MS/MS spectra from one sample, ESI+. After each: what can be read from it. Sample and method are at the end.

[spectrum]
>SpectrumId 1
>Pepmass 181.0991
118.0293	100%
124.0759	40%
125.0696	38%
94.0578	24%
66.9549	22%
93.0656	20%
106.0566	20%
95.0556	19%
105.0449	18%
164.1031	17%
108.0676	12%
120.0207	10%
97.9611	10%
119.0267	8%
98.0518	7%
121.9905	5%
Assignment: Tentative formulas, best first: C9H13N2O2+ (score 0.14, explains 53%). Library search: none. Retention 3.6 min.

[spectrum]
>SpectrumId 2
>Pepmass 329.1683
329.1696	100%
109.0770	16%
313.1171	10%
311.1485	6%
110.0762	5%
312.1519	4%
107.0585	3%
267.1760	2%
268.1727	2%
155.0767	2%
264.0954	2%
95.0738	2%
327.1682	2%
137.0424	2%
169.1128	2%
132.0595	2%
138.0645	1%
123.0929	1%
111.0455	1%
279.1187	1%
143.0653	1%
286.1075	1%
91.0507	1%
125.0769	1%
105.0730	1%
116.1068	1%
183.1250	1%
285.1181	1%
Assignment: Fragments with one fitting formula: 123.0929 C7H11N2+, 109.0770 C6H9N2+. No confident formula. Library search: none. Retention 4.0 min.

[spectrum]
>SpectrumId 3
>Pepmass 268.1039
136.0611	100% (C5H6N5+)
119.0351	36%
268.1078	27%
110.0304	18%
94.0331	16%
108.0386	12%
137.0517	11%
123.0654	9%
109.0425	8%
122.0676	8%
106.0556	5%
107.0338	5%
131.0818	5% (C5H11N2O2+)
134.0537	5% (C3H8N3O3+)
92.0253	5%
114.0536	4% (C5H8NO2+)
144.0739	4%
129.0432	4% (C8H5N2+)
155.0549	4% (C5H7N4O2+)
111.1008	4%
96.0433	4%
101.0515	4%
140.0292	4%
120.0308	3%
138.0420	3%
111.0245	3%
264.1051	3%
98.9720	2%
Assignment: [M+H]+ of C10H13N5O4; probably Adenosine, Nc1ncnc2c1ncn2C1OC(CO)C(O)C1O or a near isomer. Retention 2.6 min.
Structure candidates for C10H13N5O4 [M+H]+, most likely first: Adenosine, Nc1ncnc2c1ncn2C1OC(CO)C(O)C1O: 44%; 5-[(6-aminopurin-9-yl)methyl]oxolane-2,3,4-triol, Nc1ncnc2c1ncn2CC1OC(O)C(O)C1O: 4%; other: 52%

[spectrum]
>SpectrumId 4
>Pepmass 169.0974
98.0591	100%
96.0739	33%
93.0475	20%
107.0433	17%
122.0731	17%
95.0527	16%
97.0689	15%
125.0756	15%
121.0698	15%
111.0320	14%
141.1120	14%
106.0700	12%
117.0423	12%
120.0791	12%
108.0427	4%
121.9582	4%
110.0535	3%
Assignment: Ion formula probably C8H13N2O2+. This ion alone may not settle the call. Some main peaks are unassigned, so the spectrum may be mixed. Retention 3.8 min.

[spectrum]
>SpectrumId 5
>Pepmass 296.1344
296.1318	100% (precursor)
164.0892	28%
276.0720	21%
121.0494	19%
122.0540	16%
294.1119	14%
94.0360	13%
120.0407	13%
123.0602	12%
267.1008	9%
277.0708	8%
103.0457	8%
137.0576	6%
144.0524	6%
105.0645	6% (C3H9N2O2+)
108.0616	6%
149.0623	6%
98.0473	5%
101.0943	5%
102.0466	5%
131.0636	4%
126.0454	4%
104.0480	4% (C7H6N+)
238.7859	4%
252.0812	4%
278.0867	4%
168.0744	4% (C7H10N3O2+)
265.0881	4%
Assignment: Tentatively N6,N6-Dimethyladenosine, CN(C)c1ncnc2c1ncn2C1OC(CO)C(O)C1O (C12H17N5O4, [M+H]+). A better scan would help confirm this. Retention 4.8 min.
Structure candidates for C12H17N5O4 [M+H]+, most likely first: N6,N6-Dimethyladenosine, CN(C)c1ncnc2c1ncn2C1OC(CO)C(O)C1O: 53%; CN(C)c1ncnc2ncn(C3OC(CO)C(O)C3O)c12: 14%; 2-[6-(dimethylamino)purin-9-yl]oxane-3,4,5-triol, CN(C)c1ncnc2c1ncn2C1OCC(O)C(O)C1O: 4%; other: 29%

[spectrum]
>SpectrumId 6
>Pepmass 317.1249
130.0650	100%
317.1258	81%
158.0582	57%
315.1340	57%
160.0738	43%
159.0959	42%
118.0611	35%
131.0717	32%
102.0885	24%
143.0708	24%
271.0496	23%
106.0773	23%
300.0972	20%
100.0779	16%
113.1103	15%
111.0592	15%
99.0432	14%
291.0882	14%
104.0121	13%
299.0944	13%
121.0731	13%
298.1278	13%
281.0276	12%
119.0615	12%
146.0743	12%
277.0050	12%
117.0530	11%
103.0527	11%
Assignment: Losses from the precursor: NH3 to 300.0972. Fragments with one fitting formula: 117.0530 C5H9O3+. No confident formula. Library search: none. Retention 4.0 min.

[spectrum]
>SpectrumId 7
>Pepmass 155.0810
127.0843	100% (C6H11N2O+)
98.0611	54% (C5H8NO+)
128.1068	44%
94.0387	43%
125.0704	42% (C6H9N2O+)
111.0869	31%
99.0855	29%
155.0795	21% (precursor)
127.0281	18%
Assignment: Tentatively Cyclo-prolylglycine, O=C1NCC(=O)N2CCCC12 or a related isomer (C7H10N2O2, [M+H]+). Retention 2.9 min.
Structure candidates for C7H10N2O2 [M+H]+, most likely first: Cyclo-prolylglycine, O=C1NCC(=O)N2CCCC12: 52%; other: 48%

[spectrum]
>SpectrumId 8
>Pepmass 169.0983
98.0596	100% (C5H8NO+)
96.0790	53% (C6H10N+)
113.1050	25% (C6H13N2+)
151.1259	21%
110.0652	19%
123.0856	18%
124.0755	17% (C7H10NO+)
113.0248	15%
111.0191	14% (C4H3N2O2+)
117.0263	14%
133.0903	14%
141.0974	13%
108.0628	10%
97.0694	9%
121.1045	8%
58.9345	3%
Assignment: Ion formula probably C8H13N2O2+. This ion alone may not settle the call. Retention 3.8 min.

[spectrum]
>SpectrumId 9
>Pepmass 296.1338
296.1348	100% (precursor)
164.0914	69%
121.0478	34%
122.0550	27%
120.0433	16% (C7H6NO+)
108.0517	15%
130.0591	11% (C4H8N3O2+)
294.1419	11%
123.0658	10%
115.0442	9%
106.0281	9% (C6H4NO+)
252.0897	6%
128.0395	6%
149.1063	6% (C9H13N2+)
145.0687	5%
261.1282	5%
135.0685	5%
294.0262	5%
95.0525	5%
163.9738	5%
111.0482	4%
126.0444	4%
94.0384	4% (C4H4N3+)
124.0711	4%
250.1578	4%
283.0016	4%
105.0461	4% (C6H5N2+)
162.0657	4% (C8H8N3O+)
Assignment: Tentatively N6,N6-Dimethyladenosine, CN(C)c1ncnc2c1ncn2C1OC(CO)C(O)C1O (C12H17N5O4, [M+H]+). Retention 4.7 min.
Structure candidates for C12H17N5O4 [M+H]+, most likely first: N6,N6-Dimethyladenosine, CN(C)c1ncnc2c1ncn2C1OC(CO)C(O)C1O: 57%; other: 43%

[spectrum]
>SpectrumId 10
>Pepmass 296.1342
296.1342	100% (precursor)
164.0962	44%
121.0515	24%
123.0626	14%
149.0657	11%
120.0407	10%
108.0430	7% (C6H6NO+)
94.0357	7%
122.0551	7%
280.0871	5%
137.0634	4%
165.0925	3%
162.0712	3%
279.1287	3%
294.1170	3%
278.1255	2% (C12H16N5O3+)
119.0290	2%
111.0552	2% (C5H7N2O+)
152.0275	2%
92.0440	2%
124.9986	2% (C4HN2O3+)
109.0664	2%
151.0942	2%
110.0588	2% (C6H8NO+)
263.1186	2%
103.0377	2%
162.1248	2%
276.0984	2%
Assignment: Ion formula C12H18N5O4+; adduct and structure open. Retention 4.8 min.

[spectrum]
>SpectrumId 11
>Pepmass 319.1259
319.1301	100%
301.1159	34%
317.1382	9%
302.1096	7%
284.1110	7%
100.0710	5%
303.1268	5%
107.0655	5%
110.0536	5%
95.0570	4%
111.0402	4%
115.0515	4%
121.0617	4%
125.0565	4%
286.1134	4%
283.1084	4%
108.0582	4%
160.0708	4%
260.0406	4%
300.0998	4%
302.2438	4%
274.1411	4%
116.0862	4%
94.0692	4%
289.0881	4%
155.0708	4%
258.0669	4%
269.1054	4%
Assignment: Losses from the precursor: H2O to 301.1159. Tentative formulas, best first: C14H20N2NaO5+ (score 0.10, explains 57%). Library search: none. Retention 5.0 min.

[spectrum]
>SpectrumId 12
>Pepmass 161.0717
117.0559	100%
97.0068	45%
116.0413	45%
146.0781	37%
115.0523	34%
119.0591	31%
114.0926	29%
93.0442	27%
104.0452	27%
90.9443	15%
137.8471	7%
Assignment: Losses from the precursor: C2H2O to 119.0591. No confident formula. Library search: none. Retention 2.8 min.

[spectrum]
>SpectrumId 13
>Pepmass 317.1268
130.0640	100% (C9H8N+)
117.0510	24%
158.0622	22%
317.1315	20%
115.0554	17% (C9H7+)
159.0645	15%
132.0775	13%
160.0739	10% (C10H10NO+)
131.0811	9%
118.0634	8% (C8H8N+)
283.0863	7% (C19H11N2O+)
143.0827	5%
282.0935	5%
133.0741	4% (C8H9N2+)
113.0304	4%
105.0708	4% (C8H9+)
103.0692	4%
268.1028	4%
142.0874	4%
161.0728	4%
315.1176	4%
111.0682	3%
120.1117	3%
106.0696	3%
300.1182	3%
292.9974	3%
289.1332	3%
129.0497	3%
Assignment: Ion formula probably C20H17N2O2+. Retention 4.2 min.

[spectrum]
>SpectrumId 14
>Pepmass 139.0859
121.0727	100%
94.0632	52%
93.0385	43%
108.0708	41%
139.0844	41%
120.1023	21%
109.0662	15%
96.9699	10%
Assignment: Losses from the precursor: CH3NO to 94.0632. No confident formula. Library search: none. Retention 4.4 min.

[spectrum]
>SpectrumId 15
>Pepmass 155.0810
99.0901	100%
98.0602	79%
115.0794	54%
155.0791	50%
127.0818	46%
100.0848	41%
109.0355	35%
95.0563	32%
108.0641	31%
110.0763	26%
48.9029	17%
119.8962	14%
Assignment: Fragments with one fitting formula: 99.0901 C5H11N2+. No confident formula. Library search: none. Retention 3.2 min.

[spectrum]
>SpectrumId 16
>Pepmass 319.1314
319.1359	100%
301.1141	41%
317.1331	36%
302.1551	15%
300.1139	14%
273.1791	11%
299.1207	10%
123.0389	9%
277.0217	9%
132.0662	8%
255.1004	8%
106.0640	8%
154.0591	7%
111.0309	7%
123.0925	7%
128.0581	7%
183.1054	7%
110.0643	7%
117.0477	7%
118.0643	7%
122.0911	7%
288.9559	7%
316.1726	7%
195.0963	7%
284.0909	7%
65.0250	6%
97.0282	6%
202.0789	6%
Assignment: Losses from the precursor: H2O + NH3 to 284.0909. Fragments with one fitting formula: 123.0925 C7H11N2+. No confident formula. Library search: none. Retention 4.9 min.

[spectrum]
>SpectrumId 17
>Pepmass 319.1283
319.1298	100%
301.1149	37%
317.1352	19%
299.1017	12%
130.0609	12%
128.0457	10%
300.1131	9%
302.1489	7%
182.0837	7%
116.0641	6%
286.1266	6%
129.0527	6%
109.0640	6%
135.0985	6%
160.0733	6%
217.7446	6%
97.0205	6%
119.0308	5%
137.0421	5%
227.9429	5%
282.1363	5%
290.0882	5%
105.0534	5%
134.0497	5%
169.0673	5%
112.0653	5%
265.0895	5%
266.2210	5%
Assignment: Losses from the precursor: H2O to 301.1149. Fragments with one fitting formula: 105.0534 C4H9O3+. No confident formula. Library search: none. Retention 5.0 min.

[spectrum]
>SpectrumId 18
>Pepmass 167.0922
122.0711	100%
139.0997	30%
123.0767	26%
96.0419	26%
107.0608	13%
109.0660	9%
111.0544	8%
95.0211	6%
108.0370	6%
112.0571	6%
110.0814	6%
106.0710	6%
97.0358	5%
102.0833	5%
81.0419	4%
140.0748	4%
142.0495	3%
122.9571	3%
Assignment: Losses from the precursor: CH3NO to 122.0711. Tentative formulas, best first: C7H11N4O+ (score 0.17, explains 50%). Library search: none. Retention 2.0 min.

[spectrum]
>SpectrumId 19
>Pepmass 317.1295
130.0636	100% (C9H8N+)
115.0537	33% (C9H7+)
117.0554	33%
132.0802	33% (C9H10N+)
160.0733	26% (C10H10NO+)
118.0632	24% (C8H8N+)
159.0626	22%
158.0567	18%
143.0705	10%
131.0673	8%
271.0546	8%
114.0559	6% (C5H8NO2+)
111.0395	6%
116.0574	6%
172.1397	6%
300.1452	5%
301.2268	5%
129.0520	5%
272.0977	5%
107.0399	5%
103.0458	5%
137.0761	5%
110.0626	4%
277.1078	4%
286.0977	4%
300.0171	4%
140.0699	4%
97.0206	4%
Assignment: Ion formula probably C20H17N2O2+. Retention 4.3 min.

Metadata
Organism: Bacteria (unidentified marine isolate)
Mass spectrometer: micrOTOF-Q II
Insecticidal activity class: C
Medium: A1 liquid medium
Extract: ethyl acetate
Material: bacterial culture extract
Method: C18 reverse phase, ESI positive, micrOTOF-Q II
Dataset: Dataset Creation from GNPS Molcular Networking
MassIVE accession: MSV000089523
